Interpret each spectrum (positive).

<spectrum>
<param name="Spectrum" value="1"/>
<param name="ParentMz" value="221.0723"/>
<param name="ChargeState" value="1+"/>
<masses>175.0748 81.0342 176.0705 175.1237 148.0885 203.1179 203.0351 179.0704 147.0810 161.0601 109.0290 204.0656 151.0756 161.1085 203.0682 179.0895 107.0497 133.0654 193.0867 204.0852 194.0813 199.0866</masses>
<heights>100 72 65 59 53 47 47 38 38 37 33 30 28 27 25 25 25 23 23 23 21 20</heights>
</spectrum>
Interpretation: By mass alone: 107.0497 C7H7O+, 81.0342 C5H5O+. Retention time: 8.6 min.

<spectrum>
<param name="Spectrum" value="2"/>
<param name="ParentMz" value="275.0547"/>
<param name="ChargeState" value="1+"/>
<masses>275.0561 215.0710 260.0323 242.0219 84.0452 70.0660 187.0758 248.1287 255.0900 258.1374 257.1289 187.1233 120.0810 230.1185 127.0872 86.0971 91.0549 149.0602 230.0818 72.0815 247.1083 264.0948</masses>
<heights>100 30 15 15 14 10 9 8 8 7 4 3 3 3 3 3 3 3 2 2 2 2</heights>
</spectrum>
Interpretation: Reads as calcium adduct ion (CaC8H15N2O6+). Retention time: 8.6 min.

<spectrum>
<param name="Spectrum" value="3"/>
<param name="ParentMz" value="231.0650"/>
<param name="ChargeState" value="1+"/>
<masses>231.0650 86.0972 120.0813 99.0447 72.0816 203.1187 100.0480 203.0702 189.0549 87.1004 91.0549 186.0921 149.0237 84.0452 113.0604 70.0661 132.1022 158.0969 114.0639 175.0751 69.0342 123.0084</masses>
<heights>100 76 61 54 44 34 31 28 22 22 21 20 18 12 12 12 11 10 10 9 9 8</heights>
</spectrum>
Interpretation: Neutral losses: CO to 203.0702, C2H2O to 189.0549. By mass alone: 113.0604 C6H9O2+, 99.0447 C5H7O2+, 91.0549 C7H7+, 86.0972 C5H12N+, 84.0452 C4H6NO+, 72.0816 C4H10N+, 70.0661 C4H8N+, 69.0342 C4H5O+. Possible markers: 91.0549 (benzyl or tropylium), 86.0972 (leucine or isoleucine immonium), 84.0452 (glutamate or glutamine fragment). Retention time: 8.6 min.

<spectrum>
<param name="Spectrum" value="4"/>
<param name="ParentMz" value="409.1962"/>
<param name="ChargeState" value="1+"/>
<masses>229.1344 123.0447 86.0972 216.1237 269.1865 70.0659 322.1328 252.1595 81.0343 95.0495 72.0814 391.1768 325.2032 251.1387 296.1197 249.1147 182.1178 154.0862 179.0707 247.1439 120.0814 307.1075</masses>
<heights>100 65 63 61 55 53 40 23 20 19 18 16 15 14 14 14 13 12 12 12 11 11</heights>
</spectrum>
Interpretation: Neutral losses: C6H10O5 to 247.1439, C6H12O6 to 229.1344. By mass alone: 123.0447 C7H7O2+, 120.0814 C8H10N+, 95.0495 C6H7O+, 86.0972 C5H12N+, 81.0343 C5H5O+, 72.0814 C4H10N+, 70.0659 C4H8N+. Possible markers: 86.0972 (leucine or isoleucine immonium), 70.0659 (proline immonium). Retention time: 8.6 min.

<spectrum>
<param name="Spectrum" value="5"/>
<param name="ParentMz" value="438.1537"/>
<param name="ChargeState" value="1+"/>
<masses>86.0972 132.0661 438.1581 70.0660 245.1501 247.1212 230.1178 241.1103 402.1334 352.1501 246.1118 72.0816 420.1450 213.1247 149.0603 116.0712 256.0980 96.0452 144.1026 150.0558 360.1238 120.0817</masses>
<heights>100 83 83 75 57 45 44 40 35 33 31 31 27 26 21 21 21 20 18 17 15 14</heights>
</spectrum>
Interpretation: Neutral losses: H2O to 420.1450. Formula candidates: C16H28N3O9S+ 0.84. Assuming C16H28N3O9S+: main product ions: 420.1450 C16H26N3O8S+, 402.1334 C16H24N3O7S+, 360.1238 C14H22N3O6S+, 245.1501 C11H21N2O4+, 230.1178 C14H16NO2+, 213.1247 C10H17N2O3+, 150.0558 C8H8NO2+, 149.0603 C9H9O2+, 144.1026 C7H14NO2+, 132.0661 C5H10NO3+, 120.0817 C8H10N+, 116.0712 C5H10NO2+, 96.0452 C5H6NO+, 86.0972 C5H12N+, 72.0816 C4H10N+, 70.0660 C4H8N+. Retention time: 8.6 min.

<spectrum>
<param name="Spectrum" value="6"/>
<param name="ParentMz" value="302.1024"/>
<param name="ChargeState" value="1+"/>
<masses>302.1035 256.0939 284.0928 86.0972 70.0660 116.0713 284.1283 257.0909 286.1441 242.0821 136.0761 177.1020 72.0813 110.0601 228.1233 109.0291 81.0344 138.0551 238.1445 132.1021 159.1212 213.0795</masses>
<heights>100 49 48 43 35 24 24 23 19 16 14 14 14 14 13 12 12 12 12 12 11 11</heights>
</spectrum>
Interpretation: Likely formula C16H15NO5 ([M+H]+, ion C16H16NO5+). Retention time: 8.6 min.
Assigned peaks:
- 302.1035: C16H16NO5+ (precursor)
- 284.0928: C16H14NO4+ loss of H2O
- 242.0821: C14H12NO3+ loss of C2H4O2
- 213.0795: C13H11NO2+•
- 138.0551: C7H8NO2+
- 136.0761: C8H10NO+
- 116.0713: C5H10NO2+
- 110.0601: C6H8NO+
- 109.0291: C6H5O2+
- 81.0344: C5H5O+
- 72.0813: C4H10N+
- 70.0660: C4H8N+

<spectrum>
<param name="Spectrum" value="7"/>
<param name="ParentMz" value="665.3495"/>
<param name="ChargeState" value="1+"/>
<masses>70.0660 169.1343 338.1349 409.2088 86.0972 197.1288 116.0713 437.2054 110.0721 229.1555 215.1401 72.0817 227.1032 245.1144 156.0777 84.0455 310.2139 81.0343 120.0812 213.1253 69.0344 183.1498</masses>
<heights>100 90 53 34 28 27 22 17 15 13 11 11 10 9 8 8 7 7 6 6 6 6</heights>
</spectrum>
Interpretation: Best ion formula, uncertain: C31H49N6O10+. This spectrum alone may not be enough to confirm it. Retention time: 8.6 min.
Candidates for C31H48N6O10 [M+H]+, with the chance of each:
- CCC(C)C(NC(=O)C(N)CCC(=O)O)C(=O)NC(CCC(=O)O)C(=O)NC(CCCCN)C(=O)NC(Cc1ccccc1)C(=O)O (in silico), p=11%
- not listed, p=89%
Assigned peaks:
- 437.2054: C20H29N4O7+
- 310.2139: C16H28N3O3+
- 245.1144: C10H17N2O5+
- 229.1555: C11H21N2O3+
- 227.1032: C10H15N2O4+
- 215.1401: C10H19N2O3+
- 213.1253: C10H17N2O3+
- 197.1288: C10H17N2O2+
- 183.1498: C10H19N2O+
- 169.1343: C9H17N2O+
- 156.0777: C6H10N3O2+
- 120.0812: C8H10N+
- 116.0713: C5H10NO2+
- 110.0721: C5H8N3+
- 86.0972: C5H12N+
- 84.0455: C4H6NO+
- 81.0343: C5H5O+
- 72.0817: C4H10N+
- 70.0660: C4H8N+
- 69.0344: C4H5O+

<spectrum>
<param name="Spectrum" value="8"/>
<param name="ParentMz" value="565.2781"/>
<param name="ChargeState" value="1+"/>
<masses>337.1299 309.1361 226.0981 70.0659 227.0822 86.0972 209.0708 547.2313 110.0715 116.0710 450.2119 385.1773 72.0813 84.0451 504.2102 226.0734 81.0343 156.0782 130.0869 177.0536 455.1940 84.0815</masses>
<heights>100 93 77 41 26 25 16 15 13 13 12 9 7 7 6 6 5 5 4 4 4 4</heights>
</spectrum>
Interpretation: By mass alone: 116.0710 C5H10NO2+, 110.0715 C5H8N3+, 86.0972 C5H12N+, 84.0451 C4H6NO+, 81.0343 C5H5O+, 72.0813 C4H10N+, 70.0659 C4H8N+. Possible markers: 86.0972 (leucine or isoleucine immonium), 70.0659 (proline immonium). Retention time: 8.6 min.

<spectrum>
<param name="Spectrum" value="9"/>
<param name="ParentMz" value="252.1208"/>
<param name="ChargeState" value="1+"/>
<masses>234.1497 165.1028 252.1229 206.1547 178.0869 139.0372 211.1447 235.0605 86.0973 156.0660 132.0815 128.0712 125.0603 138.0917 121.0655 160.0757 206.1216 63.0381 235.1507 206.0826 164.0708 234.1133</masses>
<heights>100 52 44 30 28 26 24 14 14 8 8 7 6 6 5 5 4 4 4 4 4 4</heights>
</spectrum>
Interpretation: By mass alone: 156.0660 C7H10NO3+, 138.0917 C8H12NO+, 128.0712 C6H10NO2+, 125.0603 C7H9O2+, 86.0973 C5H12N+. Retention time: 8.6 min.

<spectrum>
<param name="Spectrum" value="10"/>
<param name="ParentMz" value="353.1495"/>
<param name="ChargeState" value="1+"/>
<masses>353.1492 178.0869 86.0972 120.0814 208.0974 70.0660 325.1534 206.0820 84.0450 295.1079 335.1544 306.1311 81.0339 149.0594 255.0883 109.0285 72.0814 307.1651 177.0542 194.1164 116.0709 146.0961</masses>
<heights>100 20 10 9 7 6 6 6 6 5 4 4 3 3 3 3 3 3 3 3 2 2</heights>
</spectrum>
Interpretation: Best ion formula, uncertain: C20H21N2O4+. Retention time: 8.6 min.
Assigned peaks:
- 353.1492: C20H21N2O4+ (precursor)
- 295.1079: C17H15N2O3+ loss of C3H6O
- 208.0974: C11H14NO3+
- 206.0820: C11H12NO3+
- 178.0869: C10H12NO2+
- 120.0814: C8H10N+
- 116.0709: C5H10NO2+
- 109.0285: C6H5O2+
- 86.0972: C5H12N+
- 84.0450: C4H6NO+
- 81.0339: C5H5O+
- 72.0814: C4H10N+
- 70.0660: C4H8N+

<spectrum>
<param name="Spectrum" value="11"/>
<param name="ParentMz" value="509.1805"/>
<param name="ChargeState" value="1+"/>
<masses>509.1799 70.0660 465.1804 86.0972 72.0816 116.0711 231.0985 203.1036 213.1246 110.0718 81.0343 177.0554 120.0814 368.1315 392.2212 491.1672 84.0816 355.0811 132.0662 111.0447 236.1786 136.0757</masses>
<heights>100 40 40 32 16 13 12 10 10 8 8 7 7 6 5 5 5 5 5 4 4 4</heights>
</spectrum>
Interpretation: By mass alone: 132.0662 C5H10NO3+, 120.0814 C8H10N+, 116.0711 C5H10NO2+, 111.0447 C6H7O2+, 110.0718 C5H8N3+, 86.0972 C5H12N+, 84.0816 C5H10N+, 81.0343 C5H5O+, 72.0816 C4H10N+, 70.0660 C4H8N+. Possible markers: 120.0814 (phenylalanine immonium), 110.0718 (histidine immonium), 86.0972 (leucine or isoleucine immonium). Formula candidates: C20H33N2O11S+ 0.09. Retention time: 8.6 min.

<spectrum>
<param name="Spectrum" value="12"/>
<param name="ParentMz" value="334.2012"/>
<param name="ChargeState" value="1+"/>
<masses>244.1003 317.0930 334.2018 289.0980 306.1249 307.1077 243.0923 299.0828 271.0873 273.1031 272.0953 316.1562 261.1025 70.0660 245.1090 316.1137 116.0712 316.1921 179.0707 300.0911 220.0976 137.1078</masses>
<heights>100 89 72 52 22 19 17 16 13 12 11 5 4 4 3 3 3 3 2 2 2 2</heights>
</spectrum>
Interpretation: Reads as calcium adduct ion (CaC13H32N3O4+). Retention time: 8.6 min.

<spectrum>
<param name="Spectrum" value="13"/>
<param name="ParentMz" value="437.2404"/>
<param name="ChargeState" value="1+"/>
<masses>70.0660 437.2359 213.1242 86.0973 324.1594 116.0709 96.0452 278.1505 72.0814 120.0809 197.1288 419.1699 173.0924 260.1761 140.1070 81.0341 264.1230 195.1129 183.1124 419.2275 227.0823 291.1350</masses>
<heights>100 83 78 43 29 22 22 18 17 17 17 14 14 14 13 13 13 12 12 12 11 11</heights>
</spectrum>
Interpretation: By mass alone: 173.0924 C7H13N2O3+, 120.0809 C8H10N+, 116.0709 C5H10NO2+, 96.0452 C5H6NO+, 86.0973 C5H12N+, 81.0341 C5H5O+, 72.0814 C4H10N+, 70.0660 C4H8N+. Possible markers: 120.0809 (phenylalanine immonium), 86.0973 (leucine or isoleucine immonium), 70.0660 (proline immonium). Retention time: 8.6 min.

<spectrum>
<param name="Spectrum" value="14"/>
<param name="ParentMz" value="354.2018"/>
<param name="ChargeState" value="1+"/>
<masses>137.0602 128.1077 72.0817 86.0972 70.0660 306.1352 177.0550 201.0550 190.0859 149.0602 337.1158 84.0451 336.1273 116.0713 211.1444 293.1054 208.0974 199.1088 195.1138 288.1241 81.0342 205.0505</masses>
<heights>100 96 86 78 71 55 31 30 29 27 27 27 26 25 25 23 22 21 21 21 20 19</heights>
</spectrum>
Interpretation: By mass alone: 128.1077 C7H14NO+, 116.0713 C5H10NO2+, 86.0972 C5H12N+, 84.0451 C4H6NO+, 81.0342 C5H5O+, 72.0817 C4H10N+, 70.0660 C4H8N+. Possible markers: 86.0972 (leucine or isoleucine immonium), 84.0451 (glutamate or glutamine fragment), 70.0660 (proline immonium). Formula candidates: C17H28N3O5+ 0.33. Retention time: 8.6 min.

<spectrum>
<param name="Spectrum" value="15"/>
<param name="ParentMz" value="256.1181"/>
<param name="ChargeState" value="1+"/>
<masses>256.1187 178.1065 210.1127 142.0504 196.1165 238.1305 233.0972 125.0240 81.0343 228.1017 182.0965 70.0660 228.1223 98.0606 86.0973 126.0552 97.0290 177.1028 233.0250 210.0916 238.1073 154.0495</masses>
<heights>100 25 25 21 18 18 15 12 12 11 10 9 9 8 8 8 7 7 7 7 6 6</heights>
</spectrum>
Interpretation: Likely formula C12H17NO5 ([M+H]+, ion C12H18NO5+). Retention time: 8.6 min.

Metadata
Source given for the study: cereal vinegar sediment (food)
Acquired on: Q Exactive HF-X
Extract: 80% methanol
Material: cereal vinegar sediment
Method: positive mode, HSS T3, Q Exactive HF-X
Data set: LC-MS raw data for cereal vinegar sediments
Tags: cereal vinegar sediment, LC-MS
